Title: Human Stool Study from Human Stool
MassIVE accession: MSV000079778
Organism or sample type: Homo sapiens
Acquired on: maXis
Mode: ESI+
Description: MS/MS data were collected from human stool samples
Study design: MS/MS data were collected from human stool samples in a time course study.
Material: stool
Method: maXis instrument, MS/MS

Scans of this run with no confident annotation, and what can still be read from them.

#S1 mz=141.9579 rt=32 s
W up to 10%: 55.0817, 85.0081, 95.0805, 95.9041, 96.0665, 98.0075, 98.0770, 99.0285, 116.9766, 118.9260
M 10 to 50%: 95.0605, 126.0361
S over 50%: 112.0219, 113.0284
No confident match or formula.

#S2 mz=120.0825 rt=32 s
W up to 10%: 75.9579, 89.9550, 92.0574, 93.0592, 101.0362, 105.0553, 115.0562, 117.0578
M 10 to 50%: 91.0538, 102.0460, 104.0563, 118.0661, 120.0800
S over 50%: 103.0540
By mass alone: 118.0661 C8H8N+, 103.0540 C8H7+.

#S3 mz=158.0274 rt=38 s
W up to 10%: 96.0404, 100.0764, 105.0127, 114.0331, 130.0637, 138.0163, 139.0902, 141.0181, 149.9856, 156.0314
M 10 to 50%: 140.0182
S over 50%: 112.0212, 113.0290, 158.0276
Best ion formula, uncertain: C6H8NO2S+. The call may need more than this one scan. Confidence 0.74.
Chance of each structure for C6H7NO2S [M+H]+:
Cc1ncsc1CC(=O)O, p=46%
not listed, p=54%
Annotated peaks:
112.0212 C5H6NS+
158.0276 precursor

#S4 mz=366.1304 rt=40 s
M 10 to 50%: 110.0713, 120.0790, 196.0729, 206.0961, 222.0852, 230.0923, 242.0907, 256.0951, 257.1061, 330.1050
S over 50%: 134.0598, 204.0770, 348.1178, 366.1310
Best ion formula, uncertain: C16H20N3O7+. Confidence 0.55.
Annotated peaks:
110.0713 C5H8N3+
134.0598 C8H8NO+
204.0770 C10H10N3O2+
206.0961 C15H12N+
230.0923 C12H12N3O2+
242.0907 C13H12N3O2+
256.0951 C15H14NO3+
257.1061 C15H15NO3+•
348.1178 C16H18N3O6+
366.1310 precursor

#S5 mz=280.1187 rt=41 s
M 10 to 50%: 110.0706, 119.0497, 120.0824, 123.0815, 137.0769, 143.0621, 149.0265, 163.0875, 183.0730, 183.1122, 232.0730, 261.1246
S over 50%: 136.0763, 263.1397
Best ion formula, uncertain: C14H18NO5+. A better scan would help confirm this. Some main peaks are unassigned, so the spectrum may be mixed.

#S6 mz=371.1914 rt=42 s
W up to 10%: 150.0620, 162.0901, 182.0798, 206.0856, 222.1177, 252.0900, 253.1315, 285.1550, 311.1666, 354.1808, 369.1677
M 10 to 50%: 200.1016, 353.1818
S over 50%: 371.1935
Neutral losses: H2O to 353.1818.

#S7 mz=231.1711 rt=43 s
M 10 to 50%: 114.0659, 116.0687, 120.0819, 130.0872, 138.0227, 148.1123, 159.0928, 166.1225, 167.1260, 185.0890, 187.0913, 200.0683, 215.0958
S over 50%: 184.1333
Best ion formula, uncertain: C11H23N2O3+. A better scan would help confirm this. Some main peaks are unassigned, so the spectrum may be mixed.

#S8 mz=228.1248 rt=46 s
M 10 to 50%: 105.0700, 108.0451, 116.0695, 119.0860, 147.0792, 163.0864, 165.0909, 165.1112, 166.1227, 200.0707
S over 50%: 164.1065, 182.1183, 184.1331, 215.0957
Best ion formula, uncertain: C11H18NO4+. A better scan would help confirm this. Confidence 0.86.
Annotated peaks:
105.0700 C8H9+
108.0451 C6H6NO+
116.0695 C5H10NO2+
119.0860 C9H11+
164.1065 C10H14NO+
165.0909 C10H13O2+
166.1227 C10H16NO+
182.1183 C10H16NO2+
184.1331 C10H18NO2+

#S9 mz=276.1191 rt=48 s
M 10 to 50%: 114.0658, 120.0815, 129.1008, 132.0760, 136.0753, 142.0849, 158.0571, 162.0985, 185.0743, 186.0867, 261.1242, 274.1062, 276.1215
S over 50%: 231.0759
Neutral losses: C6H10O5 to 114.0658. By mass alone: 120.0815 C8H10N+.

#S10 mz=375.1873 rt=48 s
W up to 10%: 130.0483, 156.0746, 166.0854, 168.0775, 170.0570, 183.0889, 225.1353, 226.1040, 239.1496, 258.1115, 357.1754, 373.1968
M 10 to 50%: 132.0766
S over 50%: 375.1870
Neutral losses: H2O to 357.1754.

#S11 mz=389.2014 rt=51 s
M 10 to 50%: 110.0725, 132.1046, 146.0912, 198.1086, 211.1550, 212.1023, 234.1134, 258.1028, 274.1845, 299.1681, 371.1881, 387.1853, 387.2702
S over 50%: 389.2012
Unknown.

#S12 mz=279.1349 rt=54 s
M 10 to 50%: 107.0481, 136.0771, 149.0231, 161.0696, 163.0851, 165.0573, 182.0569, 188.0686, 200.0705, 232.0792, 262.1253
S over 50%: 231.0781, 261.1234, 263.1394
Best ion formula, uncertain: C14H19N2O4+. A better scan would help confirm this.

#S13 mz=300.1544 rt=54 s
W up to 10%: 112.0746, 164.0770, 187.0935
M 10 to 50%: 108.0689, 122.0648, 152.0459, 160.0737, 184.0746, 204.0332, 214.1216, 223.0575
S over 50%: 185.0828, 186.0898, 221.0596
Unknown.

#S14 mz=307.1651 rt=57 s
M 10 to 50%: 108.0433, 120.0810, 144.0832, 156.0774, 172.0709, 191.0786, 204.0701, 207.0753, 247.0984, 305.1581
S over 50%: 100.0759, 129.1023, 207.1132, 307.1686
By mass alone: 120.0810 C8H10N+.

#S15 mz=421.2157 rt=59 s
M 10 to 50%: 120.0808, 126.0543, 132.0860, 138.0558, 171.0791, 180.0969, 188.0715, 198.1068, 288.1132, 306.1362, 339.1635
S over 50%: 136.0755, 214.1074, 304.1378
By mass alone: 138.0558 C7H8NO2+, 120.0808 C8H10N+.

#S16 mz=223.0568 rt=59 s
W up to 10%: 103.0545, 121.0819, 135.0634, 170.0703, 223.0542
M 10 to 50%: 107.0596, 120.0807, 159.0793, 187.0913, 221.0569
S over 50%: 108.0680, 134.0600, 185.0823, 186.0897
Unassigned.

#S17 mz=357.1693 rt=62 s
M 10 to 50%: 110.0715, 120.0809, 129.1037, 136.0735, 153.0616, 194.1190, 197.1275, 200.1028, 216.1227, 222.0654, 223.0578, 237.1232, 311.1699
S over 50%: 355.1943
By mass alone: 120.0809 C8H10N+.

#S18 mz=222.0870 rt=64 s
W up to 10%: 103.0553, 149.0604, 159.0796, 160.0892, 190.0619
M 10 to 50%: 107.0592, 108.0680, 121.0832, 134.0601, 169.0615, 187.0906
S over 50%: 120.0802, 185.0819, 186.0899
Best ion formula, uncertain: C10H12N3O3+. A better scan would help confirm this. Confidence 0.68.
Annotated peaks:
103.0553 C8H7+
108.0680 C6H8N2+•
120.0802 C8H10N+
134.0601 C8H8NO+
149.0604 C9H9O2+
169.0615 C7H9N2O3+
190.0619 C9H8N3O2+

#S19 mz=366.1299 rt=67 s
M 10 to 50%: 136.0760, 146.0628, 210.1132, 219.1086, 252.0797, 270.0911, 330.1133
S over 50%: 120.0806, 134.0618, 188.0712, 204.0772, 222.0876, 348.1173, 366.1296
Neutral losses: H2O to 348.1173, C6H10O5 to 204.0772. By mass alone: 120.0806 C8H10N+. Ranked ion formulas (unconfirmed): C17H21FN3O3S+ (score 0.28, explains 88%).

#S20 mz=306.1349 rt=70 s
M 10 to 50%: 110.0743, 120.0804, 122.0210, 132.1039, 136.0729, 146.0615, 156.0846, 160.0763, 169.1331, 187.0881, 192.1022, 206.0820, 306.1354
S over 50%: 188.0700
C16H20NO5+; most likely C16H19NO5 as [M+H]+. No structure assigned.

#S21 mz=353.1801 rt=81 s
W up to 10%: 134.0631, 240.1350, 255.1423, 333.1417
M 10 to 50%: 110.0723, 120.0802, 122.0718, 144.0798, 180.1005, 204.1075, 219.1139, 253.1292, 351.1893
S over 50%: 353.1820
By mass alone: 120.0802 C8H10N+.

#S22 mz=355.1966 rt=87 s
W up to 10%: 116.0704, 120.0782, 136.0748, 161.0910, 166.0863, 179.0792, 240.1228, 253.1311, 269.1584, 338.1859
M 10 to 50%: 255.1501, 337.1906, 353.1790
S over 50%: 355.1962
By mass alone: 161.0910 C6H13N2O3+, 116.0704 C5H10NO2+.

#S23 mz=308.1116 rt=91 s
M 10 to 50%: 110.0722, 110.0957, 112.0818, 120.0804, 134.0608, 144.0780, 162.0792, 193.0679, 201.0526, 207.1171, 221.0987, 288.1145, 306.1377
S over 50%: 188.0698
By mass alone: 120.0804 C8H10N+.

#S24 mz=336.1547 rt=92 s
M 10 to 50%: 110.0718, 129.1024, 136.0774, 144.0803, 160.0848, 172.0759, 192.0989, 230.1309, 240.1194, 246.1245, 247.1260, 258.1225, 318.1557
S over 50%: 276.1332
Neutral losses: C2H4O2 to 276.1332. By mass alone: 144.0803 C10H10N+.

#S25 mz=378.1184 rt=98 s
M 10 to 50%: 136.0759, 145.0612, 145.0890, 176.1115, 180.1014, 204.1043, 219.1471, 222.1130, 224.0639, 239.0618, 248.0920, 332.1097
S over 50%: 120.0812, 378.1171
Best ion formula, uncertain: C18H20NO8+.

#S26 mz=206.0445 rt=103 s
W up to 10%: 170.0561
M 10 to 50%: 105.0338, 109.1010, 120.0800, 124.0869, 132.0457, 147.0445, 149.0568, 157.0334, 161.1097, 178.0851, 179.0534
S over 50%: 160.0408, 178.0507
Composition C10H8NO4+; not identified further.

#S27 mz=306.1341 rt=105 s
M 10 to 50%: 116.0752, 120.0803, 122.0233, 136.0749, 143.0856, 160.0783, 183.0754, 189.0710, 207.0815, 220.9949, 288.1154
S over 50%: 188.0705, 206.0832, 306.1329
C16H20NO5+; most likely C16H19NO5 as [M+H]+. No structure assigned.

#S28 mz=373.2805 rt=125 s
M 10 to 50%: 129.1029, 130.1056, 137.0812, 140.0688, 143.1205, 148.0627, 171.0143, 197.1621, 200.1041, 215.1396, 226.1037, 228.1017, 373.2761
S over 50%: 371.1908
By mass alone: 129.1029 C6H13N2O+.

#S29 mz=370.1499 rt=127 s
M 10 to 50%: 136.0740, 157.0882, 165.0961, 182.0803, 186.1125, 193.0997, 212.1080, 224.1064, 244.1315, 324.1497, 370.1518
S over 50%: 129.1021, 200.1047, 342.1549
Neutral losses: CO to 342.1549.
